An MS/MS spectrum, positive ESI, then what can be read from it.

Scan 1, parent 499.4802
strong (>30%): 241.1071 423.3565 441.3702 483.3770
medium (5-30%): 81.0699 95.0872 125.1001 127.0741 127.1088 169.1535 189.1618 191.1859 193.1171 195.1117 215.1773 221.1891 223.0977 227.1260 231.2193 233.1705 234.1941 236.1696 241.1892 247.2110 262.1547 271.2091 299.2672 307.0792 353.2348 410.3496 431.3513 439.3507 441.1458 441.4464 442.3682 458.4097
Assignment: Composition C30H63N2O3+; not identified further. This ion alone may not settle the call. Some main peaks are unassigned, so the spectrum may be mixed. Observed at 13.6 min.

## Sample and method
Organism: Euphorbia lathyris
Instrument: Maxis II q-TOF
Preparation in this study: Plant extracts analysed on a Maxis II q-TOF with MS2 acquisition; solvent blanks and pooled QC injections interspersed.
Project: Various plant parts
MassIVE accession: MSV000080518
